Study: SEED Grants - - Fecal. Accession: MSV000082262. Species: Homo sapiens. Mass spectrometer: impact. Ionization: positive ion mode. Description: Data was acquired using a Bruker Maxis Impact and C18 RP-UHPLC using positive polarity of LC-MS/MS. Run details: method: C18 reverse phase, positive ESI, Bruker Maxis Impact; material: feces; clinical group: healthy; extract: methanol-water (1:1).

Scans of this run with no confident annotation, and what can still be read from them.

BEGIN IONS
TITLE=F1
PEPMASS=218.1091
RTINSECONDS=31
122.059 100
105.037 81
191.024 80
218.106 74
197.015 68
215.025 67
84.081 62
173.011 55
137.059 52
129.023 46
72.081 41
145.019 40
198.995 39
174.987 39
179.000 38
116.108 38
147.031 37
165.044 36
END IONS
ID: No annotation.

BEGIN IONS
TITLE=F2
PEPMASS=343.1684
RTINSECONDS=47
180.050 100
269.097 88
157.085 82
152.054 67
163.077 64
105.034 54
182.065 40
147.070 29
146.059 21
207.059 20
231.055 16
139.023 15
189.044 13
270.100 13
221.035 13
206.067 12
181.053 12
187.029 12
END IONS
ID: Formula candidates: C16H27N2O4S+, score 0.12.

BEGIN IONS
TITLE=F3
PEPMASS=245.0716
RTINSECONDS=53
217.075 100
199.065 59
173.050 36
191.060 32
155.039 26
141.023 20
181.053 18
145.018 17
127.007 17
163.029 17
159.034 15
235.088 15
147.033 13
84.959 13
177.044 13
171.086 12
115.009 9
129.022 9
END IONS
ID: Reads as metal adduct ion. This scan alone may not settle the call. Confidence 0.73.

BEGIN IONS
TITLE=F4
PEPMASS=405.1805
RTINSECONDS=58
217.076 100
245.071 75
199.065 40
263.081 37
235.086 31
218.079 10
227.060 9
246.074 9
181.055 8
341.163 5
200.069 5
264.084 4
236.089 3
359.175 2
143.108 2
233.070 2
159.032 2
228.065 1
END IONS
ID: Formula candidates: C19H25N4O6+, score 0.08.

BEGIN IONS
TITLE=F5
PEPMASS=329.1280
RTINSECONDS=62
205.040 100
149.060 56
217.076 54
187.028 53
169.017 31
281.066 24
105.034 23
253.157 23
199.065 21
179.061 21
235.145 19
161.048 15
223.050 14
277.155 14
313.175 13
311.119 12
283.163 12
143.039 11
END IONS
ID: Reads as metal adduct ion. Confidence 0.60.

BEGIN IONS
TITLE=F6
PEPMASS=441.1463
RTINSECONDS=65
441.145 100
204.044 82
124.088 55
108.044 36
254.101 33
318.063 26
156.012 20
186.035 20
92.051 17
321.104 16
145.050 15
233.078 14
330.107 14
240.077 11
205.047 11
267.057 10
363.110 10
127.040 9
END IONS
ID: Likely Cc1cc(C)nc(NS(=O)(=O)c2ccc(NC3OC(CO)C(O)C(O)C3O)cc2)n1 (C18H24N4O7S, [M+H]+). Class: Benzene and substituted derivatives. Confidence 0.70.
Assigned peaks: 108.044 = C6H6NO+; 124.088 = C6H10N3+ (piece *Nc1nc(C)cc(C)n1); 127.040 = C6H7O3+; 156.012 = C6H6NO2S+; 233.078 = C8H13N2O6+; 240.077 = C13H10N3O2+; 330.107 = C16H16N3O5+; 441.145 = C18H25N4O7S+ precursor
Candidates for C18H24N4O7S [M+H]+, with the chance of each: Cc1cc(C)nc(NS(=O)(=O)c2ccc(NC3OC(CO)C(O)C(O)C3O)cc2)n1: 0.70; none of these: 0.30

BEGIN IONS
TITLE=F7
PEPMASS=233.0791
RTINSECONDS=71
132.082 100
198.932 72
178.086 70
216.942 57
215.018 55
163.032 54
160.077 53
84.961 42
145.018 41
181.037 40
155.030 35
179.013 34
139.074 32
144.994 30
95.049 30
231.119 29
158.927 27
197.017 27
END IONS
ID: Ion formula C11H14NaO4+; adduct and structure open. Another ion of the same compound would help confirm this. Much of the strong signal is not assigned to this ion.

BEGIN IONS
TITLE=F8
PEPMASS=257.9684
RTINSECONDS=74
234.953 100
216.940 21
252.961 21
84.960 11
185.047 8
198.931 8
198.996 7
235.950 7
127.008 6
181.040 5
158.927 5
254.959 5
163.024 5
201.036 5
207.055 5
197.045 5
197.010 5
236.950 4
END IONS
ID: Reads as inorganic or metal-containing ion. This scan alone may not settle the call. Confidence 0.75.

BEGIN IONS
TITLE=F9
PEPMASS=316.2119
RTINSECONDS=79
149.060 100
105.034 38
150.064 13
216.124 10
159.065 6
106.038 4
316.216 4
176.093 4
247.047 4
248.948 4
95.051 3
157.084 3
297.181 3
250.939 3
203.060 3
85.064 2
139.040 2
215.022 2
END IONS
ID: Ion formula probably C16H30NO5+. This scan alone may not settle the call. Confidence 0.63.
Assigned peaks: 105.034 = C7H5O+; 149.060 = C9H9O2+; 159.065 = C7H11O4+; 216.124 = C10H18NO4+; 316.216 = C16H30NO5+ precursor

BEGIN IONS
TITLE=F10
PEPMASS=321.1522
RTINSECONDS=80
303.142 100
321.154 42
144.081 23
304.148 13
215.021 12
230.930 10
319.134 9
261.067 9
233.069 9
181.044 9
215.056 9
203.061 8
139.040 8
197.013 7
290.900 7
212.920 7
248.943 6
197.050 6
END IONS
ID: Losses from the precursor: H2O to 303.142.

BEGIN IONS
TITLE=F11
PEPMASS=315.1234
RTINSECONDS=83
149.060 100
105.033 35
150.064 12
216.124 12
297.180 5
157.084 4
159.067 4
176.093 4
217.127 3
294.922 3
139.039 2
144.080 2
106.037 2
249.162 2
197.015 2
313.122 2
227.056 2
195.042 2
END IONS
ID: Likely Diethylene glycol dibenzoate, O=C(OCCOCCOC(=O)c1ccccc1)c1ccccc1 (C18H18O5, [M+H]+). This scan alone may not settle the call. Confidence 0.75.
Assigned peaks: 105.033 = C7H5O+ benzoyl; 149.060 = C9H9O2+ (piece *CCOC(=O)c1ccccc1)
Candidates for C18H18O5 [M+H]+, with the chance of each: Diethylene glycol dibenzoate, O=C(OCCOCCOC(=O)c1ccccc1)c1ccccc1: 0.75; none of these: 0.25

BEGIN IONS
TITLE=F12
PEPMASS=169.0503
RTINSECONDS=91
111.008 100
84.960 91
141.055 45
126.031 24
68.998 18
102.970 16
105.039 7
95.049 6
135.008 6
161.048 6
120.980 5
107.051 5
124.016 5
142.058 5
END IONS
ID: Tentatively 2,6-Dimethoxyquinone, COC1=CC(=O)C=C(OC)C1=O (C8H8O4, [M+H]+). Class: Organooxygen compounds. Confidence 0.58.
Assigned peaks: 68.998 = C3HO2+; 95.049 = C6H7O+; 111.008 = C5H3O3+; 141.055 = C7H9O3+
Candidates for C8H8O4 [M+H]+, with the chance of each: 2,6-Dimethoxyquinone, COC1=CC(=O)C=C(OC)C1=O: 0.58; 2,5-Dimethoxy-1,4-benzoquinone, COC1=CC(=O)C(OC)=CC1=O: 0.14; 4,5-dimethoxycyclohexa-3,5-diene-1,2-dione, COC1=CC(=O)C(=O)C=C1OC: 0.05; 3,5-dimethoxycyclohexa-3,5-diene-1,2-dione, COC1=CC(=O)C(=O)C(OC)=C1: 0.04; none of these: 0.19

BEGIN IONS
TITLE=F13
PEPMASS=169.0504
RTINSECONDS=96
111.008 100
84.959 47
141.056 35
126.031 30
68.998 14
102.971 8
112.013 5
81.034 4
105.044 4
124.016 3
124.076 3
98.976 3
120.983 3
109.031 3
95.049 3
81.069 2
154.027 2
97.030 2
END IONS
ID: Tentatively 2,6-Dimethoxyquinone, COC1=CC(=O)C=C(OC)C1=O (C8H8O4, [M+H]+). Class: Organooxygen compounds. Confidence 0.59.
Assigned peaks: 68.998 = C3HO2+; 81.034 = C5H5O+; 111.008 = C5H3O3+; 141.056 = C7H9O3+
Candidates for C8H8O4 [M+H]+, with the chance of each: 2,6-Dimethoxyquinone, COC1=CC(=O)C=C(OC)C1=O: 0.59; 2,5-Dimethoxy-1,4-benzoquinone, COC1=CC(=O)C(OC)=CC1=O: 0.14; 4,5-dimethoxycyclohexa-3,5-diene-1,2-dione, COC1=CC(=O)C(=O)C=C1OC: 0.05; 3,5-dimethoxycyclohexa-3,5-diene-1,2-dione, COC1=CC(=O)C(=O)C(OC)=C1: 0.04; none of these: 0.18

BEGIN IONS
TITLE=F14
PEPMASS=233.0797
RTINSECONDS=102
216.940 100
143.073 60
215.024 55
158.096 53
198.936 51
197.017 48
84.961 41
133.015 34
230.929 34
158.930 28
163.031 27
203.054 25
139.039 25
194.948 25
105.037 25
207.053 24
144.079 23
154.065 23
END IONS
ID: Ion formula C11H14NaO4+; adduct and structure open. Another ion of the same compound would help confirm this. Much of the strong signal is not assigned to this ion.

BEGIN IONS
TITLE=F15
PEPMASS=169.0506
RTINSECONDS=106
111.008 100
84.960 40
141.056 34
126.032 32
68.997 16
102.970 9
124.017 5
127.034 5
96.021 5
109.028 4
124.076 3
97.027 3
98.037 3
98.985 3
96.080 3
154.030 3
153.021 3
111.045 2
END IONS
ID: Tentatively 2,6-Dimethoxyquinone, COC1=CC(=O)C=C(OC)C1=O (C8H8O4, [M+H]+). Class: Organooxygen compounds. Confidence 0.59.
Assigned peaks: 68.997 = C3HO2+; 111.008 = C5H3O3+; 141.056 = C7H9O3+
Candidates for C8H8O4 [M+H]+, with the chance of each: 2,6-Dimethoxyquinone, COC1=CC(=O)C=C(OC)C1=O: 0.59; 2,5-Dimethoxy-1,4-benzoquinone, COC1=CC(=O)C(OC)=CC1=O: 0.14; 4,5-dimethoxycyclohexa-3,5-diene-1,2-dione, COC1=CC(=O)C(=O)C=C1OC: 0.05; 3,5-dimethoxycyclohexa-3,5-diene-1,2-dione, COC1=CC(=O)C(=O)C(OC)=C1: 0.04; none of these: 0.18

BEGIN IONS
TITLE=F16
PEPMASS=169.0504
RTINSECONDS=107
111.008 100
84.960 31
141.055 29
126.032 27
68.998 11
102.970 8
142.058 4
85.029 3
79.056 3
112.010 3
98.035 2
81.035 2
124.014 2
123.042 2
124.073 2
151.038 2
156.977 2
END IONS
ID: Tentatively 2,6-Dimethoxyquinone, COC1=CC(=O)C=C(OC)C1=O (C8H8O4, [M+H]+). Class: Organooxygen compounds. Confidence 0.60.
Assigned peaks: 68.998 = C3HO2+; 111.008 = C5H3O3+; 141.055 = C7H9O3+
Candidates for C8H8O4 [M+H]+, with the chance of each: 2,6-Dimethoxyquinone, COC1=CC(=O)C=C(OC)C1=O: 0.60; 2,5-Dimethoxy-1,4-benzoquinone, COC1=CC(=O)C(OC)=CC1=O: 0.14; 4,5-dimethoxycyclohexa-3,5-diene-1,2-dione, COC1=CC(=O)C(=O)C=C1OC: 0.05; 3,5-dimethoxycyclohexa-3,5-diene-1,2-dione, COC1=CC(=O)C(=O)C(OC)=C1: 0.04; none of these: 0.17

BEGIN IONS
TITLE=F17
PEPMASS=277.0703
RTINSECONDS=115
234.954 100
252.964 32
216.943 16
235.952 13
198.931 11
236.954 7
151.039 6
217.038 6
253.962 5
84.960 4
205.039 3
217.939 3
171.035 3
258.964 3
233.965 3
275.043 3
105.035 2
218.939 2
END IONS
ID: Reads as inorganic or metal-containing ion. Confidence 0.80.

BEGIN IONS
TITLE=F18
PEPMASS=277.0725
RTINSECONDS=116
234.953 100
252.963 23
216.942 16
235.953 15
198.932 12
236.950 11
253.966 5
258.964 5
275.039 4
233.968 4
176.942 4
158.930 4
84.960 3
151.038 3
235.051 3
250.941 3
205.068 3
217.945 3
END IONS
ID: Reads as inorganic or metal-containing ion. Confidence 0.80.

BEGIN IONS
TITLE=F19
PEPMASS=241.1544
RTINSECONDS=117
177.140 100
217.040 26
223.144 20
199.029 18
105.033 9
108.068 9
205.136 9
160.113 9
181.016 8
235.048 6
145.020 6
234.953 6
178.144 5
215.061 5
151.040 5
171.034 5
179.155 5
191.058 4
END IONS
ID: Formula candidates: C12H21N2O3+, score 0.78. The first would be C12H20N2O3 as [M+H]+. Under C12H21N2O3+: fragment formulas: 223.144 C12H19N2O2+, 205.136 C12H17N2O+, 179.155 C11H19N2+, 177.140 C11H17N2+, 160.113 C11H14N+, 105.033 C7H5O+. Losses from the precursor: H2O to 223.144, CH2O2 + H2O to 177.140.

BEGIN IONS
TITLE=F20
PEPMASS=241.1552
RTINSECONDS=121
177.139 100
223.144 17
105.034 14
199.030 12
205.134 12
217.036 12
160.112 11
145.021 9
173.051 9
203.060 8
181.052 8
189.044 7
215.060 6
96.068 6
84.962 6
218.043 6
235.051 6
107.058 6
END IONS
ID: Formula candidates: C12H21N2O3+, score 0.73. The first would be C12H20N2O3 as [M+H]+. Under C12H21N2O3+: peaks explained: 223.144 C12H19N2O2+, 205.134 C12H17N2O+, 177.139 C11H17N2+, 160.112 C11H14N+, 105.034 C7H5O+. Losses from the precursor: H2O to 223.144, 2 H2O to 205.134, CH2O2 + H2O to 177.139.

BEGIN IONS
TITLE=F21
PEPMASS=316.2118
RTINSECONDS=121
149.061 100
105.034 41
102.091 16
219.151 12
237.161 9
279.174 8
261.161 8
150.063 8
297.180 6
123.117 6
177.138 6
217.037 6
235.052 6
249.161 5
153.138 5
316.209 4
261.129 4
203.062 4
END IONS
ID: Likely formula C16H29NO5 ([M+H]+, ion C16H30NO5+). This scan alone may not settle the call. Confidence 0.80.
Assigned peaks: 102.091 = C5H12NO+; 105.034 = C7H5O+; 123.117 = C9H15+; 149.061 = C9H9O2+
Candidates for C16H29NO5 [M+H]+, with the chance of each: COC(=O)CCC(=O)OCCN1C(C)(C)CC(O)CC1(C)C: 0.15; COC(=O)CCC(=O)OC1CC(C)(C)N(CCO)C(C)(C)C1 (in silico): 0.04; none of these: 0.81

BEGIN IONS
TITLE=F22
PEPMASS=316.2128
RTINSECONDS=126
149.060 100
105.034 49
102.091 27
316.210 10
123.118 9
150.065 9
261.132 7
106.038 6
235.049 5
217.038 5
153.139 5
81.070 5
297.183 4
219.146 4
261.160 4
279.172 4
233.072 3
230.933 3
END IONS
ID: Ion formula probably C16H30NO5+. Confidence 0.66.
Assigned peaks: 81.070 = C6H9+; 105.034 = C7H5O+; 123.118 = C9H15+; 149.060 = C9H9O2+; 316.210 = C16H30NO5+ precursor

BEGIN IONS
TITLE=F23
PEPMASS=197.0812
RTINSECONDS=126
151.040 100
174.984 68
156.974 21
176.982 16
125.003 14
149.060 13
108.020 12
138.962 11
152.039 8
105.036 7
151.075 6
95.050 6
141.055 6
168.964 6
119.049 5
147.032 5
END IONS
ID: Ion formula probably C10H13O4+. Much of the strong signal is not assigned to this ion.

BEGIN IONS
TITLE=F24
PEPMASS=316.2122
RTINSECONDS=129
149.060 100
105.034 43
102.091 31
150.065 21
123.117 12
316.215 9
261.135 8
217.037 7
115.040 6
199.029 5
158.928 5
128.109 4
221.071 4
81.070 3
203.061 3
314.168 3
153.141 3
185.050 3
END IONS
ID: Ion formula probably C16H30NO5+. Confidence 0.66.
Assigned peaks: 105.034 = C7H5O+; 115.040 = C5H7O3+; 123.117 = C9H15+; 149.060 = C9H9O2+; 316.215 = C16H30NO5+ precursor

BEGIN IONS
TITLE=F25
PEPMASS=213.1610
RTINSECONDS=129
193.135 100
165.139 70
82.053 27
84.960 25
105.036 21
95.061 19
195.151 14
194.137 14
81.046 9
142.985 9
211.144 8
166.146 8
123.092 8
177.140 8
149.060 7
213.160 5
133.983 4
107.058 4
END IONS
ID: Likely formula C11H20N2O2 ([M+H]+, ion C11H21N2O2+). Confidence 0.97.
Assigned peaks: 81.046 = C4H5N2+; 95.061 = C5H7N2+; 105.036 = C7H5O+; 123.092 = C7H11N2+; 165.139 = C10H17N2+; 177.140 = C11H17N2+; 195.151 = C11H19N2O+; 213.160 = C11H21N2O2+ precursor
